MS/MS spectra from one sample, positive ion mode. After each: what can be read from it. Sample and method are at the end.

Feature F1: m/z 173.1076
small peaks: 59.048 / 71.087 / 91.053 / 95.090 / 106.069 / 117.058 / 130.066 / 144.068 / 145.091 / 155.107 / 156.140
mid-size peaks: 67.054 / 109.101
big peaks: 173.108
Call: Best ion formula, uncertain: C11H13N2+. It comes off at 1132 s.

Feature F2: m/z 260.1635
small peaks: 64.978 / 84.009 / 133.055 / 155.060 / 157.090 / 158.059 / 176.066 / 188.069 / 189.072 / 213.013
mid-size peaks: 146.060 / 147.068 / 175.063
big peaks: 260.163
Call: Tentatively 2-heptyl-3-hydroxy-4(1H)-Quinolone, CCCCCCCc1nc2ccccc2c(O)c1O (C16H21NO2, [M+H]+). Likely class: Quinolines and derivatives. It comes off at 1134 s.
Possible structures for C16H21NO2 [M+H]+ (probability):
2-heptyl-3-hydroxy-4(1H)-Quinolone, CCCCCCCc1nc2ccccc2c(O)c1O 0.52
not listed 0.48
Assigned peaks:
146.060 = C9H8NO+
147.068 = C9H9NO+•
175.063 = C10H9NO2+•
260.163 = C16H22NO2+ precursor

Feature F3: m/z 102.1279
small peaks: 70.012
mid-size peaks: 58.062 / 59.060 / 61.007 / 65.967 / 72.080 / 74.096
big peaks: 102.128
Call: Composition C6H16N+; not identified further. This scan alone may not settle the call. It comes off at 1137 s.

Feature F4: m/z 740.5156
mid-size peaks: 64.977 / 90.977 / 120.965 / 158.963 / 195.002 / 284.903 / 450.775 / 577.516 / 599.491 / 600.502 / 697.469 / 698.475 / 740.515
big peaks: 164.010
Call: Unassigned. It comes off at 1138 s.

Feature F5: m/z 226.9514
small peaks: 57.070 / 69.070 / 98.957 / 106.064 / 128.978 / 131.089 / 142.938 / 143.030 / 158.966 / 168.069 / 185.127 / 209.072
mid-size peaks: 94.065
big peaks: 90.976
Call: Reads as salt cluster ion (C3HO4F3Na3+). This scan alone may not settle the call. It comes off at 1139 s.

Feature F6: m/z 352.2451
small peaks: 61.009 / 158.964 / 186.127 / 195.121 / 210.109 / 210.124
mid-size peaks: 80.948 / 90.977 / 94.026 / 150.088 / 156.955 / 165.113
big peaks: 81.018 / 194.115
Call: C18H35NNaO4+; most likely C18H35NO4 as [M+Na]+. No structure assigned. It comes off at 1145 s.
Possible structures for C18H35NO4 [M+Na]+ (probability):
CCCCCCCCC1OOC(CCCCCCCC(N)=O)O1 (in silico) 0.19
not listed 0.81
Assigned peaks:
81.018 = CH5O4+
94.026 = C3H5NNaO+
150.088 = C7H13NNaO+
165.113 = C7H17O4+
194.115 = C9H17NNaO2+
210.109 = C9H17NNaO3+

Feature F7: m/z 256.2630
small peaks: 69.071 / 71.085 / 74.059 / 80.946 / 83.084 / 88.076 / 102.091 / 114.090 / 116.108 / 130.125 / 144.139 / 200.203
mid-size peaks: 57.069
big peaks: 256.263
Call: Likely Palmitamide, CCCCCCCCCCCCCCCC(N)=O or a close isomer (C16H33NO, [M+H]+). It comes off at 1147 s.
Possible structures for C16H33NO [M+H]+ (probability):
Palmitamide, CCCCCCCCCCCCCCCC(N)=O 0.84
not listed 0.16
Assigned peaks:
57.069 = C4H9+
69.071 = C5H9+
71.085 = C5H11+
74.059 = C3H8NO+
88.076 = C4H10NO+
102.091 = C5H12NO+
144.139 = C8H18NO+
256.263 = C16H34NO+ precursor

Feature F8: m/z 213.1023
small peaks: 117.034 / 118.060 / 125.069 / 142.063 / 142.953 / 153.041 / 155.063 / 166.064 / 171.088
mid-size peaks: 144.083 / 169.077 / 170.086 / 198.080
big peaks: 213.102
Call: Composition C13H13N2O+; not identified further. This scan alone may not settle the call. It comes off at 1150 s.

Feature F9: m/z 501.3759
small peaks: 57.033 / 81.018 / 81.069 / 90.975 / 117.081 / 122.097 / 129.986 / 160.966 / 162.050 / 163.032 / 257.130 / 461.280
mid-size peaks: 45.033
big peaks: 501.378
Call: By mass alone: 122.097 C8H12N+, 57.033 C3H5O+, 45.033 C2H5O+. It comes off at 1151 s.

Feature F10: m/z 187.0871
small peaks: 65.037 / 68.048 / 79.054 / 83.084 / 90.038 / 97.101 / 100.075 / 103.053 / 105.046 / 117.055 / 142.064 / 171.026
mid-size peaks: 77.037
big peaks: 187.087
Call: Composition C11H11N2O+; not identified further. This scan alone may not settle the call. It comes off at 1155 s.

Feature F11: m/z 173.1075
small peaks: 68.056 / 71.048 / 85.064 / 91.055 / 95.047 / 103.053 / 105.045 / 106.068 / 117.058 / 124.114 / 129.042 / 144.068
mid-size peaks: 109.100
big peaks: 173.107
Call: Best ion formula, uncertain: C11H13N2+. It comes off at 1158 s.

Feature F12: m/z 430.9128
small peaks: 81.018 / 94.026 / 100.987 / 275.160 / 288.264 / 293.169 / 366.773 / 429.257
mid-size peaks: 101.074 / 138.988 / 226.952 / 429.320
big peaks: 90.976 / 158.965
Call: Reads as salt cluster ion (C6H6O12Na7+). It comes off at 1161 s.

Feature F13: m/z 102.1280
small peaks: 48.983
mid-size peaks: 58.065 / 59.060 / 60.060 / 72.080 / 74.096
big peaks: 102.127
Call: C6H16N+; most likely C6H15N as [M+H]+. No structure assigned. Likely class: Organonitrogen compounds. This scan alone may not settle the call. It comes off at 1166 s.
Possible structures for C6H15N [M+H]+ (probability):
Triethylamine, CCN(CC)CC 0.37
hexylamine, CCCCCCN 0.19
methanidyl(pentan-2-yl)azanium, [CH2-][NH2+]C(C)CCC 0.07
not listed 0.37
Assigned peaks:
58.065 = C3H8N+ (C3H8 lost)
74.096 = C4H12N+ (C2H4 lost)
102.127 = C6H16N+ precursor

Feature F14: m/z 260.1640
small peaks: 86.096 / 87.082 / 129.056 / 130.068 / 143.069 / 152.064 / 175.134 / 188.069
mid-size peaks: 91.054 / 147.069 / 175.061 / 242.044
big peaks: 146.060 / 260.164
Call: Tentatively 2-heptyl-3-hydroxy-4(1H)-Quinolone, CCCCCCCc1nc2ccccc2c(O)c1O (C16H21NO2, [M+H]+). It comes off at 1168 s.

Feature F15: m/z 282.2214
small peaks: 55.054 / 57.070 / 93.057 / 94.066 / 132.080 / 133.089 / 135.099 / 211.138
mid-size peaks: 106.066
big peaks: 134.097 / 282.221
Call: Tentatively N-phenyl-4-(2,4,4-trimethylpentan-2-yl)aniline, CC(C)(C)CC(C)(C)c1ccc(Nc2ccccc2)cc1 (C20H27N, [M+H]+). Likely class: Benzene and substituted derivatives. It comes off at 1172 s.
Possible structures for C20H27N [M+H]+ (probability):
N-phenyl-4-(2,4,4-trimethylpentan-2-yl)aniline, CC(C)(C)CC(C)(C)c1ccc(Nc2ccccc2)cc1 0.52
DBDPA, CC(C)(C)c1ccc(Nc2ccc(C(C)(C)C)cc2)cc1 0.10
4-(2-methylheptan-2-yl)-N-phenylaniline, CCCCCC(C)(C)c1ccc(Nc2ccccc2)cc1 0.06
not listed 0.32
Assigned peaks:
55.054 = C4H7+
57.070 = C4H9+
106.066 = C7H8N+
132.080 = C9H10N+
134.097 = C9H12N+
282.221 = C20H28N+ precursor

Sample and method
Source: Pseudomonas aeruginosa
Mass spectrometer: timsTOF Pro
Material: bacterial cell pellet
Strain: isolate MHH17767
Time: grown to OD600 about 2
Extract: methanol
Method: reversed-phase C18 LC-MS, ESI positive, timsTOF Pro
Medium: LB medium
Study: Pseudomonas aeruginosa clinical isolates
Tags: Pseudomonas aeruginosa
